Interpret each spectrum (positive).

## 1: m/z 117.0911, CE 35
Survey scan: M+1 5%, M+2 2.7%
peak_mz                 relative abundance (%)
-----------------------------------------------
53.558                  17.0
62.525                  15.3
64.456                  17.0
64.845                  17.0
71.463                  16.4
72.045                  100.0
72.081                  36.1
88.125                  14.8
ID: Likely formula C6H12O2 ([M+H]+, ion C6H13O2+). Much of the strong signal is not assigned to this ion. Retention time: 10.5 min.

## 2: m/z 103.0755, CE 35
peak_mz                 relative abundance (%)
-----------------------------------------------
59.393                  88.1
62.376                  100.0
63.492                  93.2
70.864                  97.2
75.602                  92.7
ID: Ion formula probably C5H11O2+. This scan alone may not settle the call. Much of the strong signal is not assigned to this ion. Retention time: 10.5 min.

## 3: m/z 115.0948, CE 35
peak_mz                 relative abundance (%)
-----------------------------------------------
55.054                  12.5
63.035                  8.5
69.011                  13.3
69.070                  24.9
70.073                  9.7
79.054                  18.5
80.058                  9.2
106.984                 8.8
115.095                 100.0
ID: The ion is C6H12NO+. The selected precursor is its M+1 isotope peak. Confidence 0.98. The spectrum may be mixed. Retention time: 10.5 min.

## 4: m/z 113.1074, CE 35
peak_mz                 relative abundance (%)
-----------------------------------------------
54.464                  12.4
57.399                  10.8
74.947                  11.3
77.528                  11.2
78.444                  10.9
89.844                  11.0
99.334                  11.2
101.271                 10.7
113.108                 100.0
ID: The ion is C6H13N2+. This scan alone may not settle the call. The spectrum may be mixed. Retention time: 10.5 min.

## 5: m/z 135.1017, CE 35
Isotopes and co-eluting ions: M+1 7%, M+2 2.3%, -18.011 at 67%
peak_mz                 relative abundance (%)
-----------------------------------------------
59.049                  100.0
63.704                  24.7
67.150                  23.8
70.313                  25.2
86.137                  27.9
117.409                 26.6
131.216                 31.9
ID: The ion is C6H15O3+. This scan alone may not settle the call. Much of the strong signal is not assigned to this ion. Retention time: 10.5 min.

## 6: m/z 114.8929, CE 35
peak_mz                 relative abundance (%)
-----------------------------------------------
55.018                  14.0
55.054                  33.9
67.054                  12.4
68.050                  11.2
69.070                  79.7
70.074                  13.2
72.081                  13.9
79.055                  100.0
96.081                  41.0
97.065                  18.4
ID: No formula scored well. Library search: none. The spectrum may be mixed. Retention time: 10.5 min.

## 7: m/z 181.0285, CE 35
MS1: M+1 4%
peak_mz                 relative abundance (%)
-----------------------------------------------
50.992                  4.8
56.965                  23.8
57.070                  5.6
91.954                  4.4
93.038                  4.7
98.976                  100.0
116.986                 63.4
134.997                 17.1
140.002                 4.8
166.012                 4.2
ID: Reads as inorganic or metal-containing ion. Confidence 0.80. Retention time: 10.6 min.

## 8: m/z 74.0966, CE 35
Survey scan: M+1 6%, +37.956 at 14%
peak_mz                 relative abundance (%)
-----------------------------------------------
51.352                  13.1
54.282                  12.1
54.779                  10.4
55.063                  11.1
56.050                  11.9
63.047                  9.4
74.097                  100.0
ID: Ion formula probably C4H12N+. Retention time: 10.6 min.

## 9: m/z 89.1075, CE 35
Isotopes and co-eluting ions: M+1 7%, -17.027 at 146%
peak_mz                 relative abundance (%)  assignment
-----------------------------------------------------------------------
57.855                  2.9
59.969                  2.3
61.575                  2.4
66.417                  2.5
72.081                  100.0                   C4H10N+ (loss of NH3)
ID: Likely formula C4H12N2 ([M+H]+, ion C4H13N2+). Likely class: Organonitrogen compounds. This scan alone may not settle the call. Confidence 0.80. Retention time: 10.6 min.
Candidates for C4H12N2 [M+H]+, with the chance of each: 0.30 Putrescine, NCCCCN; 0.05 1,1-Dimethylethylenediamine, CN(C)CCN; 0.04 N-Ethylethylenediamine, CCNCCN; 0.61 not listed

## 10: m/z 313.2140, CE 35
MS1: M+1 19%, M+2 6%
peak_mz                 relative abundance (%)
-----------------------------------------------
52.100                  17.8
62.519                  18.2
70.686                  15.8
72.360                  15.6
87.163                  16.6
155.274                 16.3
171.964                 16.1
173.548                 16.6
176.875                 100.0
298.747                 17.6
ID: The ion is C16H34KO3+. This ion alone may not settle the call. Much of the strong signal is not assigned to this ion. Retention time: 10.6 min.

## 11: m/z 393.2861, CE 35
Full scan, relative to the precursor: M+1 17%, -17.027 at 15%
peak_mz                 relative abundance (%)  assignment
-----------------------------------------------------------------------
57.070                  11.2                    C4H9+
76.933                  9.4
112.896                 30.3
135.856                 8.1
170.919                 7.8
275.177                 9.4                     C16H23N2O2+ (loss of C5H14N2O)
297.192                 9.0
306.876                 9.2
342.239                 9.7
376.261                 100.0                   C21H34N3O3+ (loss of NH3)
ID: The ion is C21H37N4O3+. This scan alone may not settle the call. Confidence 0.93. Retention time: 10.6 min.

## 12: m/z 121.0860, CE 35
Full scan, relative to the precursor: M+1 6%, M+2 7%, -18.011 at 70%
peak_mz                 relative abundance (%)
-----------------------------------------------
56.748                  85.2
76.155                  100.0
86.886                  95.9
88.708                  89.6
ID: Ion formula probably C5H13O3+. This scan alone may not settle the call. Much of the strong signal is not assigned to this ion. Retention time: 10.6 min.

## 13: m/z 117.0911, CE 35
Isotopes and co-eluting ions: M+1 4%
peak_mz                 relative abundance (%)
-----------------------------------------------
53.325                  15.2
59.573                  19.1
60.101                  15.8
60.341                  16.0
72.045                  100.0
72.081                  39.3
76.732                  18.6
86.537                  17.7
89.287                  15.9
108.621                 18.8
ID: Likely formula C6H12O2 ([M+H]+, ion C6H13O2+). Much of the strong signal is not assigned to this ion. Retention time: 10.6 min.

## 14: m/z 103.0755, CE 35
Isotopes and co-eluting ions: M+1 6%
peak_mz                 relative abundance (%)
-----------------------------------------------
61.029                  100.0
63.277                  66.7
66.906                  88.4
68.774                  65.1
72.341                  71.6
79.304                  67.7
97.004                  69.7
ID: Likely formula C5H10O2 ([M+H]+, ion C5H11O2+). Much of the strong signal is not assigned to this ion. Retention time: 10.6 min.

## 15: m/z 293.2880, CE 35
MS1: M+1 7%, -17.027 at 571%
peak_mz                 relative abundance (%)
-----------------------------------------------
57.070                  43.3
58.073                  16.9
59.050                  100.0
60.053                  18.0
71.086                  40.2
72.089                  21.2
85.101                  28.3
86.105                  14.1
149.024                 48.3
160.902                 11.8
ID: Likely formula C16H34O3 ([M+NH4]+, ion C16H38NO3+). The selected precursor is its M+1 isotope peak. Confidence 0.89. Retention time: 10.6 min.

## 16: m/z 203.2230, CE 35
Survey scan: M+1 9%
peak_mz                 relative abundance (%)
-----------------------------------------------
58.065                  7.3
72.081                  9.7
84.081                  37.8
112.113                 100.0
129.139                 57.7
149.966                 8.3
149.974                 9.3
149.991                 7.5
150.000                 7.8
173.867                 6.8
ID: The ion is C10H27N4+. This scan alone may not settle the call. Much of the strong signal is not assigned to this ion. Retention time: 10.6 min.

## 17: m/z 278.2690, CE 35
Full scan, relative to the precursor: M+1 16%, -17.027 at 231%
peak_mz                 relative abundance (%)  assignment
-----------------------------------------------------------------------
57.070                  32.8                    C4H9+
59.050                  100.0                   C3H7O+
71.086                  30.5                    C5H11+
85.102                  27.6                    C6H13+ (loss of C9H23NO3)
99.117                  2.1
103.076                 72.7                    C5H11O2+ (loss of C10H25NO)
121.086                 15.6                    C5H13O3+ (loss of C10H23N)
139.148                 2.1
149.024                 8.7
219.058                 6.6
ID: [M+NH4]+ of C15H32O3; a weak lead is 1-[2-(2-methoxyethoxy)ethoxy]decane, CCCCCCCCCCOCCOCCOC or something close to it. Likely class: Organooxygen compounds. Confidence 0.52. Retention time: 10.6 min.
Candidates for C15H32O3 [M+NH4]+, with the chance of each: 0.52 1-[2-(2-methoxyethoxy)ethoxy]decane, CCCCCCCCCCOCCOCCOC; 0.04 2-(1-decoxypropan-2-yloxy)ethanol, CCCCCCCCCCOCC(C)OCCO; 0.44 not listed

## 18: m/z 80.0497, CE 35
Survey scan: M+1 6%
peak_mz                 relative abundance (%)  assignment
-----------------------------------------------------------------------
53.039                  9.2                     C4H5+ (loss of HCN)
63.998                  1.0
80.050                  100.0                   C5H6N+ precursor
ID: The ion is C5H6N+. Confidence 0.98. Retention time: 10.6 min.

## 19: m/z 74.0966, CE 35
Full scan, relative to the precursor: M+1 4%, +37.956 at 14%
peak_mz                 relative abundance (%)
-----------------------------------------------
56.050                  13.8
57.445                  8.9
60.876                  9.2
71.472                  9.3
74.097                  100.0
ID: The ion is C4H12N+. This scan alone may not settle the call. Retention time: 10.6 min.

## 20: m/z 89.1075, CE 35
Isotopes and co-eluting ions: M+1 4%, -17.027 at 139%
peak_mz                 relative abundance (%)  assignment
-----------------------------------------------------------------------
50.201                  2.5
55.617                  2.7
72.081                  100.0                   C4H10N+ (loss of NH3)
75.612                  2.7
87.050                  2.7
ID: Likely formula C4H12N2 ([M+H]+, ion C4H13N2+). Likely class: Organonitrogen compounds. This scan alone may not settle the call. Confidence 0.82. Retention time: 10.7 min.
Candidates for C4H12N2 [M+H]+, with the chance of each: 0.30 Putrescine, NCCCCN; 0.05 1,1-Dimethylethylenediamine, CN(C)CCN; 0.04 N-Ethylethylenediamine, CCNCCN; 0.61 not listed

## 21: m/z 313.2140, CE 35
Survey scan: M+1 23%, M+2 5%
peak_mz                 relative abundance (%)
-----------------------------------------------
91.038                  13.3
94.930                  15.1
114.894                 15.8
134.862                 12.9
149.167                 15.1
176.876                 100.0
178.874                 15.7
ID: The ion is C16H34KO3+. This ion alone may not settle the call. Much of the strong signal is not assigned to this ion. Retention time: 10.7 min.

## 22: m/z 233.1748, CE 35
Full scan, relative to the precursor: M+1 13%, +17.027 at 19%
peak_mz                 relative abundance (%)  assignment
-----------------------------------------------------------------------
57.034                  100.0                   C3H5O+ (loss of C9H20O3)
59.050                  34.8                    C3H7O+ (loss of C9H18O3)
60.016                  7.1
115.076                 8.1                     C6H11O2+ (loss of C6H14O2)
121.973                 6.8
144.060                 6.7
156.198                 7.1
176.876                 9.6
179.212                 7.7
209.825                 9.0
ID: Likely formula C12H24O4 ([M+H]+, ion C12H25O4+). This scan alone may not settle the call. Confidence 0.85. Retention time: 10.7 min.

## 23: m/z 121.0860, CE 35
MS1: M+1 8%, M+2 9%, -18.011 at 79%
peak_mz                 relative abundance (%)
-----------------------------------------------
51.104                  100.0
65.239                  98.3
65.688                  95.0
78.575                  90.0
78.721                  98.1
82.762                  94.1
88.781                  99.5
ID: The ion is C5H13O3+. This scan alone may not settle the call. Much of the strong signal is not assigned to this ion. Retention time: 10.7 min.

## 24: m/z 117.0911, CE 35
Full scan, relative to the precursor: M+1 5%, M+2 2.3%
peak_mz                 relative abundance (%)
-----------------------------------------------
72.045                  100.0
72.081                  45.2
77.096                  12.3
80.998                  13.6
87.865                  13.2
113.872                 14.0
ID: Likely formula C6H12O2 ([M+H]+, ion C6H13O2+). Much of the strong signal is not assigned to this ion. Retention time: 10.7 min.

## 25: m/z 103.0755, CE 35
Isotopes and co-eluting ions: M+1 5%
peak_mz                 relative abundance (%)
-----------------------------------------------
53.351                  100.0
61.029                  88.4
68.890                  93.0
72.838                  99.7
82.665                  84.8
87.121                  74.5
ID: Likely formula C5H10O2 ([M+H]+, ion C5H11O2+). Much of the strong signal is not assigned to this ion. Retention time: 10.7 min.

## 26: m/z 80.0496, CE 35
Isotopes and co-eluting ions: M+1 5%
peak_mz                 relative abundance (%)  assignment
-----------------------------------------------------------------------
53.039                  7.8                     C4H5+ (loss of HCN)
60.971                  1.2
80.050                  100.0                   C5H6N+ precursor
ID: The ion is C5H6N+. This scan alone may not settle the call. Confidence 0.98. Retention time: 10.7 min.

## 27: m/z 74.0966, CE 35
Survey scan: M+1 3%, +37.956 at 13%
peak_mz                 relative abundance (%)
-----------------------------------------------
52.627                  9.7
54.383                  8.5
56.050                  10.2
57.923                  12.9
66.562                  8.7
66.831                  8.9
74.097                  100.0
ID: Ion formula probably C4H12N+. This scan alone may not settle the call. Retention time: 10.7 min.

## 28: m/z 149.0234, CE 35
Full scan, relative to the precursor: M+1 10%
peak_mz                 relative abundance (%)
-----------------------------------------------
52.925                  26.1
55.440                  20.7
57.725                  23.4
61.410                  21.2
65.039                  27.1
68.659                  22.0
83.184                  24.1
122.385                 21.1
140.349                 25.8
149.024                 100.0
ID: The ion is C8H5O3+. This scan alone may not settle the call. Much of the strong signal is not assigned to this ion. Retention time: 10.7 min.

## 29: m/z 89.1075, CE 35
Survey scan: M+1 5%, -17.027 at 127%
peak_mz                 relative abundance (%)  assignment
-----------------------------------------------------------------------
56.182                  3.0
72.081                  100.0                   C4H10N+ (loss of NH3)
ID: Likely formula C4H12N2 ([M+H]+, ion C4H13N2+). Likely class: Organonitrogen compounds. This scan alone may not settle the call. Confidence 0.78. Retention time: 10.7 min.
Candidates for C4H12N2 [M+H]+, with the chance of each: 0.33 Putrescine, NCCCCN; 0.04 1,1-Dimethylethylenediamine, CN(C)CCN; 0.03 N-Ethylethylenediamine, CCNCCN; 0.60 not listed

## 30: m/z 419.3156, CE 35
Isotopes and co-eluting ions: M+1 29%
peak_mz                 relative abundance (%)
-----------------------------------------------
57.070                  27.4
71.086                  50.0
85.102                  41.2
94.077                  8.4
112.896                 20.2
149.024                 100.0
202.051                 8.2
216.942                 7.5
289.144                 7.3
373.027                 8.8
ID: Formula candidates: C26H43O4+ (score 0.79, explains 55%). Assuming C26H43O4+: fragments: 149.024 C8H5O3+, 85.102 C6H13+, 71.086 C5H11+, 57.070 C4H9+. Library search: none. Retention time: 10.8 min.

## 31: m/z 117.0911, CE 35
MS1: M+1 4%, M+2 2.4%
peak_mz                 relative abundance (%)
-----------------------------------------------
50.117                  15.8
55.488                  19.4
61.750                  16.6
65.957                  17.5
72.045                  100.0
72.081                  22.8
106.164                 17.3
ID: Likely formula C6H12O2 ([M+H]+, ion C6H13O2+). Much of the strong signal is not assigned to this ion. Retention time: 10.8 min.

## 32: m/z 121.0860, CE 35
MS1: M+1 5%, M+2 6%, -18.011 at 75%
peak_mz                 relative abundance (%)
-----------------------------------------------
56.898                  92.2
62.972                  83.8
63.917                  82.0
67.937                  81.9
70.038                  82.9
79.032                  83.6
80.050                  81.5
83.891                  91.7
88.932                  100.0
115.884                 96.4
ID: Ion formula probably C5H13O3+. Much of the strong signal is not assigned to this ion. Retention time: 10.8 min.

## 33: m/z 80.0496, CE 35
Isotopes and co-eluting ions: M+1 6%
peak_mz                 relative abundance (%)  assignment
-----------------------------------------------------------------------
53.039                  9.6                     C4H5+ (loss of HCN)
68.968                  0.8
80.050                  100.0                   C5H6N+ precursor
ID: The ion is C5H6N+. This scan alone may not settle the call. Confidence 0.97. Retention time: 10.8 min.

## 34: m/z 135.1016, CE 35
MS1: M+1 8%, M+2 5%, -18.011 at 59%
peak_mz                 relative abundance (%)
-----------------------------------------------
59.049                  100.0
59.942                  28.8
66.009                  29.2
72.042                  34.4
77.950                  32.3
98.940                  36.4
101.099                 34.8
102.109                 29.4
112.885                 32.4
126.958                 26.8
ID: Likely formula C6H14O3 ([M+H]+, ion C6H15O3+). Much of the strong signal is not assigned to this ion. Retention time: 10.8 min.

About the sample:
Species: Vibrio cholerae
Mass spectrometer: Thermo Fusion Orbitrap
Study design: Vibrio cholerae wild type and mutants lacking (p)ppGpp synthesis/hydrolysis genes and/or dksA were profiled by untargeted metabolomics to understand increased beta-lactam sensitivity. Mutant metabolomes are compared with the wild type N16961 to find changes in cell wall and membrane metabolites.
Method: hilic pos
Material: bacterial cells
Strain: N16961 background
Study: (p)ppGpp and DksA play crucial role in reducing the efficacy of -lactam antibiotics by modulating bacterial membrane permeability
